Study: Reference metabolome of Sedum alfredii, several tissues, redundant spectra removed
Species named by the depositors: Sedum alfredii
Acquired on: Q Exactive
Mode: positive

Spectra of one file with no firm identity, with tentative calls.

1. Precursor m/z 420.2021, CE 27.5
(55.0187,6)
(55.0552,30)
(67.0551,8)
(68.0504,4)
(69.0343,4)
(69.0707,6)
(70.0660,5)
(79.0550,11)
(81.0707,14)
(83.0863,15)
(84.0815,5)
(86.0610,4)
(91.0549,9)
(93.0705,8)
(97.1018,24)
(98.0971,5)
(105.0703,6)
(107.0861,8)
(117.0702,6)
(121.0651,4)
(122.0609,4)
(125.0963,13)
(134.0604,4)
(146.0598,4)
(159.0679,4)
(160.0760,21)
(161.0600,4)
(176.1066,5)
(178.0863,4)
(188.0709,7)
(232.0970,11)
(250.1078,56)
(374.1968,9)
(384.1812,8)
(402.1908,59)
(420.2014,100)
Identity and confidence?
Likely formula C22H29NO7 ([M+H]+, ion C22H30NO7+).
Fragment ions: m/z 55.0187 C3H3O+; m/z 55.0552 C4H7+; m/z 67.0551 C5H7+; m/z 68.0504 C4H6N+; m/z 69.0343 C4H5O+; m/z 69.0707 C5H9+; m/z 70.0660 C4H8N+; m/z 79.0550 C6H7+; m/z 81.0707 C6H9+; m/z 83.0863 C6H11+; m/z 84.0815 C5H10N+; m/z 86.0610 C4H8NO+; m/z 91.0549 C7H7+; m/z 93.0705 C7H9+; m/z 97.1018 C7H13+; m/z 98.0971 C6H12N+; m/z 105.0703 C8H9+; m/z 107.0861 C8H11+; m/z 117.0702 C9H9+; m/z 121.0651 C8H9O+; m/z 122.0609 C7H8NO+; m/z 125.0963 C8H13O+; m/z 134.0604 C8H8NO+; m/z 146.0598 C9H8NO+; m/z 160.0760 C10H10NO+; m/z 161.0600 C10H9O2+; m/z 176.1066 C11H14NO+; m/z 178.0863 C10H12NO2+; m/z 188.0709 C11H10NO2+; m/z 232.0970 C13H14NO3+; m/z 250.1078 C13H16NO4+; m/z 374.1968 C21H28NO5+; m/z 384.1812 C22H26NO5+; m/z 420.2014 C22H30NO7+ precursor
Ranked candidates for C22H29NO7 [M+H]+: CCC1C2CN(C(=CC(=O)O)C3CC(C)C(=O)O3)CCCC2OC12C=C(C)C(=O)O2 (0.06); CC1=CC(C)C(C)OC(=O)c2c(O)cc(NCCO)cc2C=CCC(O)C(O)C1=O (0.05); CCC1C2C(=O)CCC(C3CC(C)C(=O)O3)NC(=O)CCC2OC12C=C(C)C(=O)O2 (0.03); something else (0.86)

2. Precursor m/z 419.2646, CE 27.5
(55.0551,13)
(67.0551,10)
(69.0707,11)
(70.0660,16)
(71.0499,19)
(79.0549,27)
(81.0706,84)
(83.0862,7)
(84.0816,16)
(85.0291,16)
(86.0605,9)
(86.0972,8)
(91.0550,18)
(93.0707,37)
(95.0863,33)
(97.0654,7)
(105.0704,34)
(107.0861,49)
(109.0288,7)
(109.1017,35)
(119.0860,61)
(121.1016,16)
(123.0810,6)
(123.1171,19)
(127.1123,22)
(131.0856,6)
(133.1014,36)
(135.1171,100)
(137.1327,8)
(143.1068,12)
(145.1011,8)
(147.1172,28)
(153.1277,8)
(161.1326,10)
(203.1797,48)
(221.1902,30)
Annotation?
By mass alone: 161.1326 C12H17+, 153.1277 C10H17O+, 147.1172 C11H15+, 143.1068 C8H15O2+, 137.1327 C10H17+, 135.1171 C10H15+, 133.1014 C10H13+, 131.0856 C10H11+, 127.1123 C8H15O+, 123.1171 C9H15+, 123.0810 C8H11O+, 121.1016 C9H13+, 119.0860 C9H11+, 109.1017 C8H13+, 109.0288 C6H5O2+, 107.0861 C8H11+, 105.0704 C8H9+, 97.0654 C6H9O+, 95.0863 C7H11+, 93.0707 C7H9+, 91.0550 C7H7+, 86.0972 C5H12N+, 86.0605 C4H8NO+, 85.0291 C4H5O2+, 83.0862 C6H11+, 81.0706 C6H9+, 79.0549 C6H7+, 71.0499 C4H7O+. Commonly read as 91.0550 (benzyl or tropylium), though other structures fit.

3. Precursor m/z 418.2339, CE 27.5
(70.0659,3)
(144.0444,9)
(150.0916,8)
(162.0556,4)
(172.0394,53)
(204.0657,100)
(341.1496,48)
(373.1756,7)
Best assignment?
Tentative composition C22H32N3O5+.
Fragment ions: m/z 144.0444 C9H6NO+; m/z 150.0916 C9H12NO+; m/z 172.0394 C10H6NO2+; m/z 204.0657 C11H10NO3+; m/z 341.1496 C19H21N2O4+

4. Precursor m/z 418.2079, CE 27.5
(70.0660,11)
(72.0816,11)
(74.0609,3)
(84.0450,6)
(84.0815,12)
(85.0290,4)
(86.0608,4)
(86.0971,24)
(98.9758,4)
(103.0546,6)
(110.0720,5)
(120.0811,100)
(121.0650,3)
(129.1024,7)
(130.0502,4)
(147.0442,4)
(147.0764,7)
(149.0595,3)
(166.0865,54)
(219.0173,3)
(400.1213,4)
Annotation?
Candidate ion formulas, none certain: C19H32NO9+, score 0.53. Under C19H32NO9+: main product ions: 166.0865 C9H12NO2+, 103.0546 C8H7+.

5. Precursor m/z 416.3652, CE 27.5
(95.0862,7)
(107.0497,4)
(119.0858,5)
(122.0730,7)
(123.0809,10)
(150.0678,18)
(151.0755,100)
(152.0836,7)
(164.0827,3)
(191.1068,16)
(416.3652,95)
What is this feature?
By mass alone: 123.0809 C8H11O+, 95.0862 C7H11+.

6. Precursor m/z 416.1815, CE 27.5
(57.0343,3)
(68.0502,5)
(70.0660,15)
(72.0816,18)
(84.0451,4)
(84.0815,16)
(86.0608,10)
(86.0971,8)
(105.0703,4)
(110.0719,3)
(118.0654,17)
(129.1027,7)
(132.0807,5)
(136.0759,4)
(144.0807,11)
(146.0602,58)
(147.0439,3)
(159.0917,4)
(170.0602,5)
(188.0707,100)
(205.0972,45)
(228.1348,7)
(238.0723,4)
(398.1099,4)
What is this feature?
Likely formula C21H25N3O6 ([M+H]+, ion C21H26N3O6+).
Fragment ions: m/z 68.0502 C4H6N+; m/z 70.0660 C4H8N+; m/z 72.0816 C4H10N+; m/z 84.0815 C5H10N+; m/z 86.0608 C4H8NO+; m/z 86.0971 C5H12N+; m/z 118.0654 C8H8N+; m/z 129.1027 C6H13N2O+; m/z 132.0807 C9H10N+; m/z 136.0759 C8H10NO+; m/z 144.0807 C10H10N+; m/z 146.0602 C9H8NO+; m/z 159.0917 C10H11N2+; m/z 170.0602 C11H8NO+; m/z 188.0707 C11H10NO2+; m/z 205.0972 C11H13N2O2+; m/z 228.1348 C10H18N3O3+; m/z 238.0723 C11H12NO5+

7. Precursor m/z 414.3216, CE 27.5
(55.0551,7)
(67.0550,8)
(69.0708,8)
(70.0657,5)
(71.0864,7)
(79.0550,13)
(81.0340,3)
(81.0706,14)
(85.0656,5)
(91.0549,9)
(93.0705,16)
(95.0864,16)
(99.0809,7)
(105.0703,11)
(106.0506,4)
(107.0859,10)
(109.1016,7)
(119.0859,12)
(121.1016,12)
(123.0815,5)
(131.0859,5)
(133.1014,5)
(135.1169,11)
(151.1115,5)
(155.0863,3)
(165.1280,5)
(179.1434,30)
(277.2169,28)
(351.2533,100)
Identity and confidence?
Likely formula C23H40O5 ([M+NH4]+, ion C23H44NO5+).
Fragment ions: m/z 55.0551 C4H7+; m/z 67.0550 C5H7+; m/z 69.0708 C5H9+; m/z 71.0864 C5H11+; m/z 79.0550 C6H7+; m/z 81.0706 C6H9+; m/z 85.0656 C5H9O+; m/z 91.0549 C7H7+; m/z 93.0705 C7H9+; m/z 95.0864 C7H11+; m/z 99.0809 C6H11O+; m/z 105.0703 C8H9+; m/z 107.0859 C8H11+; m/z 109.1016 C8H13+; m/z 119.0859 C9H11+; m/z 121.1016 C9H13+; m/z 123.0815 C8H11O+; m/z 131.0859 C10H11+; m/z 133.1014 C10H13+; m/z 135.1169 C10H15+; m/z 151.1115 C10H15O+; m/z 165.1280 C11H17O+; m/z 179.1434 C12H19O+; m/z 351.2533 C21H35O4+

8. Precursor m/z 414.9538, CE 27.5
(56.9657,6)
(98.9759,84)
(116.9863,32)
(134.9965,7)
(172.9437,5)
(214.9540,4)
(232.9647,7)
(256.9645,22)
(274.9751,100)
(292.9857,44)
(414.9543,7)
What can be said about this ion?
Reads as inorganic or metal-containing ion.

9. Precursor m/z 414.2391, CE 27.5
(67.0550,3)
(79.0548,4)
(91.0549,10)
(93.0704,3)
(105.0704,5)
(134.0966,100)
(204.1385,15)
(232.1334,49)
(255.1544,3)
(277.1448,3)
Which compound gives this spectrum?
Tentative composition C23H32N3O4+.
Fragment ions: m/z 91.0549 C7H7+; m/z 105.0704 C8H9+; m/z 134.0966 C9H12N+; m/z 204.1385 C13H18NO+; m/z 232.1334 C14H18NO2+

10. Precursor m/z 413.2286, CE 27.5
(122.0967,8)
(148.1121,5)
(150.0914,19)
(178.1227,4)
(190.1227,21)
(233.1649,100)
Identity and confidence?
Losses from the precursor: C6H12O6 to 233.1649. Candidate ion formulas, none certain: C20H33N2O7+, score 0.78. Top candidate: [M+H]+ of C20H32N2O7. Under C20H33N2O7+: peaks explained: 233.1649 C14H21N2O+, 190.1227 C12H16NO+, 178.1227 C11H16NO+, 150.0914 C9H12NO+, 148.1121 C10H14N+, 122.0967 C8H12N+.

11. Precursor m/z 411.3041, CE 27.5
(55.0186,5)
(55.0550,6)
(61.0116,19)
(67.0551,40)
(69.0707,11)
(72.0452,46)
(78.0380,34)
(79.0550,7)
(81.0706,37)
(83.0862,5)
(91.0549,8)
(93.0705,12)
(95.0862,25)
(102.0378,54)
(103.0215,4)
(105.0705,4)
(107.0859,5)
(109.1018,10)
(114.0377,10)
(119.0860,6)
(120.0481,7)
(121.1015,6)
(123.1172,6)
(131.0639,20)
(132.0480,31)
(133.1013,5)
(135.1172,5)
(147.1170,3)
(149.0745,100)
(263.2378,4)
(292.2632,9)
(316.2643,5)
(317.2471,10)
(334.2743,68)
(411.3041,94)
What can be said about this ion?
Likely formula C23H42N2O2S ([M+H]+, ion C23H43N2O2S+).
Fragment ions: m/z 55.0186 C3H3O+; m/z 55.0550 C4H7+; m/z 61.0116 C2H5S+; m/z 67.0551 C5H7+; m/z 69.0707 C5H9+; m/z 72.0452 C3H6NO+; m/z 78.0380 C2H8NS+; m/z 79.0550 C6H7+; m/z 81.0706 C6H9+; m/z 83.0862 C6H11+; m/z 91.0549 C7H7+; m/z 93.0705 C7H9+; m/z 95.0862 C7H11+; m/z 102.0378 C4H8NS+; m/z 105.0705 C8H9+; m/z 107.0859 C8H11+; m/z 109.1018 C8H13+; m/z 114.0377 C5H8NS+; m/z 119.0860 C9H11+; m/z 120.0481 C4H10NOS+; m/z 121.1015 C9H13+; m/z 123.1172 C9H15+; m/z 131.0639 C5H11N2S+; m/z 132.0480 C5H10NOS+; m/z 133.1013 C10H13+; m/z 135.1172 C10H15+; m/z 149.0745 C5H13N2OS+; m/z 263.2378 C18H31O+; m/z 316.2643 C21H34NO+; m/z 334.2743 C21H36NO2+; m/z 411.3041 C23H43N2O2S+ precursor
Ranked candidates for C23H42N2O2S [M+H]+: CCCCCC=CCC=CCCCCCCCC(=O)NCCC(=O)NCCS (in silico) (0.22); something else (0.78)

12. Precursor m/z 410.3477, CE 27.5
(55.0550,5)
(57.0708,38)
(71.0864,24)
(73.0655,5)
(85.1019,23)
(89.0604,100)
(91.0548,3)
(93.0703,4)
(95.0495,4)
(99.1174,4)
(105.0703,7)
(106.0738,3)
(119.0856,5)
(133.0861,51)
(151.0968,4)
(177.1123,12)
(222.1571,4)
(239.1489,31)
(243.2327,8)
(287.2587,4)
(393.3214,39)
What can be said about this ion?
Tentatively 2-[2-[2-[2-(2-undecoxyethoxy)ethoxy]ethoxy]ethoxy]ethanol, CCCCCCCCCCCOCCOCCOCCOCCOCCO or a related isomer (C21H44O6, [M+NH4]+).
Fragment ions: m/z 55.0550 C4H7+; m/z 57.0708 C4H9+; m/z 71.0864 C5H11+; m/z 73.0655 C4H9O+; m/z 85.1019 C6H13+; m/z 95.0495 C6H7O+; m/z 105.0703 C8H9+; m/z 119.0856 C9H11+; m/z 239.1489 C10H23O6+; m/z 393.3214 C21H45O6+
Ranked candidates for C21H44O6 [M+NH4]+: 2-[2-[2-[2-(2-undecoxyethoxy)ethoxy]ethoxy]ethoxy]ethanol, CCCCCCCCCCCOCCOCCOCCOCCOCCO (0.56); CC(C)CCCCCCCCOCCOCCOCCOCCOCCO (0.06); CCCCCCCC(C)CCOCCOCCOCCOCCOCCO (0.05); CCC(C)CCCCCCCOCCOCCOCCOCCOCCO (0.05); something else (0.28)

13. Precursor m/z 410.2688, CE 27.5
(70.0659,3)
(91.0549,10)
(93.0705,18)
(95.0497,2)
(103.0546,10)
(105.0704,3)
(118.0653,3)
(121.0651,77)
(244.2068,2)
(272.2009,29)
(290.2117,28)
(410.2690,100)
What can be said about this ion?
Tentative composition C26H36NO3+.
Fragment ions: m/z 70.0659 C4H8N+; m/z 91.0549 C7H7+; m/z 93.0705 C7H9+; m/z 103.0546 C8H7+; m/z 118.0653 C8H8N+; m/z 121.0651 C8H9O+; m/z 272.2009 C18H26NO+; m/z 290.2117 C18H28NO2+; m/z 410.2690 C26H36NO3+ precursor

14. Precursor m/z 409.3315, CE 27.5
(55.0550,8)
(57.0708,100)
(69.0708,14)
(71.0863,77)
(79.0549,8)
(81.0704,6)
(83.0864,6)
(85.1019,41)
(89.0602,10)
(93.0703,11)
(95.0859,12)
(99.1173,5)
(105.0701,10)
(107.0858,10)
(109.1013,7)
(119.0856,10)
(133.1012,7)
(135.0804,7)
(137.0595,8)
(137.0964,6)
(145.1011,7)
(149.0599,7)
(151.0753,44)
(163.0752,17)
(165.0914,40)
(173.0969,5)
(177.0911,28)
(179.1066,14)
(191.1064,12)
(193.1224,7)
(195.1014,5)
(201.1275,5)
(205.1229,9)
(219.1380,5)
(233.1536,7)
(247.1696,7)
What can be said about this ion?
By mass alone: 137.0964 C9H13O+, 135.0804 C9H11O+, 133.1012 C10H13+, 119.0856 C9H11+, 109.1013 C8H13+, 107.0858 C8H11+, 105.0701 C8H9+, 99.1173 C7H15+, 95.0859 C7H11+, 93.0703 C7H9+, 89.0602 C4H9O2+, 85.1019 C6H13+, 81.0704 C6H9+, 79.0549 C6H7+.

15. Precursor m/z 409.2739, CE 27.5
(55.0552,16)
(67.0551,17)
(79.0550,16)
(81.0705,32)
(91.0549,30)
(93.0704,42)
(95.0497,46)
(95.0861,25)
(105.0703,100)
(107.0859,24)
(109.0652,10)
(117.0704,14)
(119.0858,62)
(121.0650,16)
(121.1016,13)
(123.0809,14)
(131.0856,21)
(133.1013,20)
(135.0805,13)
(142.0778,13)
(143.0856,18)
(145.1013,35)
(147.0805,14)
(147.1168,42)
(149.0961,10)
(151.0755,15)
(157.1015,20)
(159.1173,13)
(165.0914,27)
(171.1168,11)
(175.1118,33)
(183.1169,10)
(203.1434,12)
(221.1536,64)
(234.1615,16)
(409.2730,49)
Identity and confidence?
Likely formula C27H36O3 ([M+H]+, ion C27H37O3+).
Fragment ions: m/z 55.0552 C4H7+; m/z 67.0551 C5H7+; m/z 79.0550 C6H7+; m/z 81.0705 C6H9+; m/z 91.0549 C7H7+; m/z 93.0704 C7H9+; m/z 95.0497 C6H7O+; m/z 95.0861 C7H11+; m/z 105.0703 C8H9+; m/z 107.0859 C8H11+; m/z 109.0652 C7H9O+; m/z 117.0704 C9H9+; m/z 119.0858 C9H11+; m/z 121.0650 C8H9O+; m/z 121.1016 C9H13+; m/z 123.0809 C8H11O+; m/z 131.0856 C10H11+; m/z 133.1013 C10H13+; m/z 135.0805 C9H11O+; m/z 142.0778 C11H10+•; m/z 143.0856 C11H11+; m/z 145.1013 C11H13+; m/z 147.0805 C10H11O+; m/z 147.1168 C11H15+; m/z 149.0961 C10H13O+; m/z 151.0755 C9H11O2+; m/z 157.1015 C12H13+; m/z 159.1173 C12H15+; m/z 165.0914 C10H13O2+; m/z 171.1168 C13H15+; m/z 175.1118 C12H15O+; m/z 183.1169 C14H15+; m/z 203.1434 C14H19O+; m/z 221.1536 C14H21O2+; m/z 234.1615 C15H22O2+•; m/z 409.2730 C27H37O3+ precursor
Ranked candidates for C27H36O3 [M+H]+: Apo-10'-violaxanthal, CC(C=CC=O)=CC=CC=C(C)C=CC=C(C)C=CC12OC1(C)CC(O)CC2(C)C (0.23); CC(C=CC=O)=CC=CC=C(C)C=CC=C(C)C1C=C2C(C)(C)CC(O)CC2(C)O1 (in silico) (0.05); CC(=O)CCCC(C)(C)C(=O)C=CC(C)=CC=CC(C)=CC=CC=C(C)C=CC=O (0.03); something else (0.69)

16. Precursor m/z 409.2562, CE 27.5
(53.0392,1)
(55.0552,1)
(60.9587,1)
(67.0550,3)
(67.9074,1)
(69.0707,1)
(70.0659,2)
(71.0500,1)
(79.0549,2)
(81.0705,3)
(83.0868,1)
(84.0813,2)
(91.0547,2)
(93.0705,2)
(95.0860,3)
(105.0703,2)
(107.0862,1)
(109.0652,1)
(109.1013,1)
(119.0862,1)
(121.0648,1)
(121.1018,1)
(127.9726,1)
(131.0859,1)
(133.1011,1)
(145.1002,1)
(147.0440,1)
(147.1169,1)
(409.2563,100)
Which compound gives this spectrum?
By mass alone: 147.1169 C11H15+, 131.0859 C10H11+, 121.1018 C9H13+, 121.0648 C8H9O+, 119.0862 C9H11+, 109.1013 C8H13+, 109.0652 C7H9O+, 107.0862 C8H11+, 105.0703 C8H9+, 95.0860 C7H11+, 93.0705 C7H9+, 91.0547 C7H7+, 84.0813 C5H10N+, 81.0705 C6H9+, 79.0549 C6H7+, 53.0392 C4H5+. Commonly read as 91.0547 (benzyl or tropylium), 84.0813 (lysine or pipecolate immonium), though other structures fit.
